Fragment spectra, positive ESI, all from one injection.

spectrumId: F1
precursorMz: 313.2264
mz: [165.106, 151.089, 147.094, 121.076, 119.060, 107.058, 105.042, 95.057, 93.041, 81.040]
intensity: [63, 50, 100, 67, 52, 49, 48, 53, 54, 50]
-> By mass alone: 121.076 C7H9N2+, 119.060 C7H7N2+. No formula scored well. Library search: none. Observed at 238 s.

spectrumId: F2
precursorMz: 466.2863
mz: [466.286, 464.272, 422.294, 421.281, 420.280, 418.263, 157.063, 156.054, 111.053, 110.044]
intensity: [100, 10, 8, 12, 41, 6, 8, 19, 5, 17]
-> Neutral losses: CO2 to 422.294, CH2O2 to 420.280. No formula scored well. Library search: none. Observed at 196 s.

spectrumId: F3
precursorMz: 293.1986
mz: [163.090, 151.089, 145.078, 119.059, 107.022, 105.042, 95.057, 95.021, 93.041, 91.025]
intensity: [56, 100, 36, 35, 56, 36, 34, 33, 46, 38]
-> By mass alone: 119.059 C7H7N2+. No formula scored well. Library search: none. Observed at 265 s.

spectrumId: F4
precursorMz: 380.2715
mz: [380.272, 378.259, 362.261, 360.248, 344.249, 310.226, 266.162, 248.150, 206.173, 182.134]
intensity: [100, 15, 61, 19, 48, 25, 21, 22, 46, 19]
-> Neutral losses: H2O to 362.261, 2 H2O to 344.249. No formula scored well. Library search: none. Observed at 217 s.

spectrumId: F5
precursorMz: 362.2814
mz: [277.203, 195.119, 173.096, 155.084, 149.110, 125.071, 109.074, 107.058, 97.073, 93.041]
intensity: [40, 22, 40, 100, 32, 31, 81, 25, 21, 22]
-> By mass alone: 125.071 C6H9N2O+. No formula scored well. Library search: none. Observed at 257 s.

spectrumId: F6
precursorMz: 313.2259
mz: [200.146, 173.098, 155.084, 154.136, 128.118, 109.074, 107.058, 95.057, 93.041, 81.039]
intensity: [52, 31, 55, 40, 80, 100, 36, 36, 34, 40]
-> No formula scored well. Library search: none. Observed at 231 s.

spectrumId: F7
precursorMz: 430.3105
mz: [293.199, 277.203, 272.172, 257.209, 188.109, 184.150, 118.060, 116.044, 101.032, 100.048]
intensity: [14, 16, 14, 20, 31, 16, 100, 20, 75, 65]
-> No formula scored well. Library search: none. Observed at 217 s.

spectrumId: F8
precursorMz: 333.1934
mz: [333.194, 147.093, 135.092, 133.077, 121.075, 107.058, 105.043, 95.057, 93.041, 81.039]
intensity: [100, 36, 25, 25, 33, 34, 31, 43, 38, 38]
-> By mass alone: 135.092 C8H11N2+, 121.075 C7H9N2+. No formula scored well. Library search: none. Observed at 271 s.

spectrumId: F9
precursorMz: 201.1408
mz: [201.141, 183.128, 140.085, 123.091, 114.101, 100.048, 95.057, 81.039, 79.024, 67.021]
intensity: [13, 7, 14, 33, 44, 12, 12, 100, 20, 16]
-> No formula scored well. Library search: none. Observed at 214 s.

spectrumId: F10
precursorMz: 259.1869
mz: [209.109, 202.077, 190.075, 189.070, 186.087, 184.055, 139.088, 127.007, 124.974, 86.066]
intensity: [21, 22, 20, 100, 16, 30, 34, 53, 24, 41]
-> No formula scored well. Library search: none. Observed at 182 s.

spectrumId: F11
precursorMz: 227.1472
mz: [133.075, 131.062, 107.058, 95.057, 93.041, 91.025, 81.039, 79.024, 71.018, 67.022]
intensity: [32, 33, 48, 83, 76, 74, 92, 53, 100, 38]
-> No formula scored well. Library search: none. Observed at 255 s.

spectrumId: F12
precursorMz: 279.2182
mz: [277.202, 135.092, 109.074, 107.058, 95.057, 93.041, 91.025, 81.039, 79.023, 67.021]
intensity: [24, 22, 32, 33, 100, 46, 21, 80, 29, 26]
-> By mass alone: 135.092 C8H11N2+. No formula scored well. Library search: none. Observed at 268 s.

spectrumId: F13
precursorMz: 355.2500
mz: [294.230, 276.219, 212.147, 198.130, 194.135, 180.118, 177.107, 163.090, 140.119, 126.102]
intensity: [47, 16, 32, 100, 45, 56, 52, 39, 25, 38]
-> By mass alone: 126.102 C6H12N3+. No formula scored well. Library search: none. Observed at 223 s.

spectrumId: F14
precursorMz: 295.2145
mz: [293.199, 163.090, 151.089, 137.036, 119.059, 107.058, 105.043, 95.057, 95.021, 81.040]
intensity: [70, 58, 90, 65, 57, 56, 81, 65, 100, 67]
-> No formula scored well. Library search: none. Observed at 256 s.

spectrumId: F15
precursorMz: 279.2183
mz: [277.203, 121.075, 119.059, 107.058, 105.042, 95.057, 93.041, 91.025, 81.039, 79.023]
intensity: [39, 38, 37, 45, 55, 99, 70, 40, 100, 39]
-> No formula scored well. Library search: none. Observed at 265 s.

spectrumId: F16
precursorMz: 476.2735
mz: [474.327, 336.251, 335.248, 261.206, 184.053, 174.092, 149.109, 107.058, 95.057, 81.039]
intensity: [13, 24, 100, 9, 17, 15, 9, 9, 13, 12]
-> No formula scored well. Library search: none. Observed at 247 s.

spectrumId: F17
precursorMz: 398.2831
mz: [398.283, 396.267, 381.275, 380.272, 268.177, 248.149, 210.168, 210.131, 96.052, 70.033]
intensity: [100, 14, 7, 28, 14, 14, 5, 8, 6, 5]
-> Neutral losses: H2O to 380.272. No formula scored well. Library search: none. Observed at 202 s.

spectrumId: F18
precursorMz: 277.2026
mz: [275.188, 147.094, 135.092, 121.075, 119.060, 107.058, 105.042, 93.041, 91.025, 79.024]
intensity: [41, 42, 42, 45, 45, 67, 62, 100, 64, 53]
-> By mass alone: 135.092 C8H11N2+, 121.075 C7H9N2+, 119.060 C7H7N2+. No formula scored well. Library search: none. Observed at 259 s.

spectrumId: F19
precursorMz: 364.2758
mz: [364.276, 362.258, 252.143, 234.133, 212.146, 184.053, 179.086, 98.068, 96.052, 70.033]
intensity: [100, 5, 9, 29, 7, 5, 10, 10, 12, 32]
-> No formula scored well. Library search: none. Observed at 233 s.

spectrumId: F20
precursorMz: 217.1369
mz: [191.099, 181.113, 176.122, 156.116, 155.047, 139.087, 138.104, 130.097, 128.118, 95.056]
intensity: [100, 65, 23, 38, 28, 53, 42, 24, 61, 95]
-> No formula scored well. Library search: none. Observed at 176 s.

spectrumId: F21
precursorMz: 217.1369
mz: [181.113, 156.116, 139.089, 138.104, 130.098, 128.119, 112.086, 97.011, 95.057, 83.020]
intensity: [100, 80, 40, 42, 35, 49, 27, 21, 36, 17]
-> Neutral losses: C6H6 to 139.089. No formula scored well. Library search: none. Observed at 183 s.

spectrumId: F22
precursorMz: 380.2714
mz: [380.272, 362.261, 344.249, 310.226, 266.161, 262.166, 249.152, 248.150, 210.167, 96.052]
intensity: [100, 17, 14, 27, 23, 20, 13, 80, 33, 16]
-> Neutral losses: H2O to 362.261, 2 H2O to 344.249. No formula scored well. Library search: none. Observed at 225 s.

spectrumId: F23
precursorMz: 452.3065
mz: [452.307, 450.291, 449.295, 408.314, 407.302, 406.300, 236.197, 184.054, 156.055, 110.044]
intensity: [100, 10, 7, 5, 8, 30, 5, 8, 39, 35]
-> Neutral losses: CH2O2 to 406.300. No formula scored well. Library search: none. Observed at 216 s.

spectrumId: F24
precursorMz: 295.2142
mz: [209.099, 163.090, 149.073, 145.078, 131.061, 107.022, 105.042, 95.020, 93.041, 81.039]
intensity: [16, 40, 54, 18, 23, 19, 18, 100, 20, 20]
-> By mass alone: 131.061 C8H7N2+. No formula scored well. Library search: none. Observed at 270 s.

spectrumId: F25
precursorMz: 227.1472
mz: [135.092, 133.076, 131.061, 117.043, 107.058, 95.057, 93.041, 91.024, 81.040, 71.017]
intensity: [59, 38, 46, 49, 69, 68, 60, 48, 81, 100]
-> No formula scored well. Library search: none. Observed at 253 s.

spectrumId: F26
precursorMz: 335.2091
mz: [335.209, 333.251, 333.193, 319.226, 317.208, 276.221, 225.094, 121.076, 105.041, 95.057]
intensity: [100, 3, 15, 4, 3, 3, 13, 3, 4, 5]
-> By mass alone: 121.076 C7H9N2+. No formula scored well. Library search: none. Observed at 269 s.

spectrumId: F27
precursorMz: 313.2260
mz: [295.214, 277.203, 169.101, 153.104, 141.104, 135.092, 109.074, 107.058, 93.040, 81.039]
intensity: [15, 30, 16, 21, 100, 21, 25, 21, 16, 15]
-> Neutral losses: H2O to 295.214. By mass alone: 169.101 C13H13+. No formula scored well. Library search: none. Observed at 244 s.

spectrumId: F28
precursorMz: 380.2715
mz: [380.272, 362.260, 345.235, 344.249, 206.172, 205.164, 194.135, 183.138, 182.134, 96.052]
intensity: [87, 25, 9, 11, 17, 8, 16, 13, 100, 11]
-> Neutral losses: H2O to 362.260, 2 H2O to 344.249. No formula scored well. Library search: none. Observed at 223 s.

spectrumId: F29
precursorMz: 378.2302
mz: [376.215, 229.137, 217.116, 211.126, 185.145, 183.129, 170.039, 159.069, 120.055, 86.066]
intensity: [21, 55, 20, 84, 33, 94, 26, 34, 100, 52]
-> By mass alone: 120.055 C6H6N3+. No formula scored well. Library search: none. Observed at 182 s.

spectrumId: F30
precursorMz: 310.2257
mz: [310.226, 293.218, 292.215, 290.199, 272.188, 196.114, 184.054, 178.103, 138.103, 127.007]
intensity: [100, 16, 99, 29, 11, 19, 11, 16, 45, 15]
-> Neutral losses: H2O to 292.215. No formula scored well. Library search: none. Observed at 203 s.

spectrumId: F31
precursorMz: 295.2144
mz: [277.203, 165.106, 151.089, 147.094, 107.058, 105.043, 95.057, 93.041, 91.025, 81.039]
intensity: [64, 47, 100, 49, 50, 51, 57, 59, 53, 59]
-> Neutral losses: H2O to 277.203. No formula scored well. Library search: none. Observed at 230 s.

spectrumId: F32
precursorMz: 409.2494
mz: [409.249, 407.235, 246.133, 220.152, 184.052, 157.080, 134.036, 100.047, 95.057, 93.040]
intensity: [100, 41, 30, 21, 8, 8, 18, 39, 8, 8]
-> Tentative composition C25H33N2O3+. Observed at 267 s.

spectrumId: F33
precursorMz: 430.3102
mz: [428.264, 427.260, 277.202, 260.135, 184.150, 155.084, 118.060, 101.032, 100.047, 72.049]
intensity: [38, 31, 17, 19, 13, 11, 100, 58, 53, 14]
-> No formula scored well. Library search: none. Observed at 221 s.

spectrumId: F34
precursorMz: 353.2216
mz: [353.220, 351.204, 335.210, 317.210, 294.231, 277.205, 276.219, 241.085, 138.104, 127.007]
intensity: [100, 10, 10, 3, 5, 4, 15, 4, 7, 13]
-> Tentative composition C20H30N2NaO2+. A better scan would help confirm this. Observed at 244 s.

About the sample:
Species named by the depositors: Several mushrooms species
Instrument: impact HD
Material: mushroom fruiting body tissue
Setting: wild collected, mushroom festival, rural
Extract: methanol
Dataset: Mount Pisgah Mushrooms 2019 Samples
Keywords: Mushrooms, Mount Pisgah
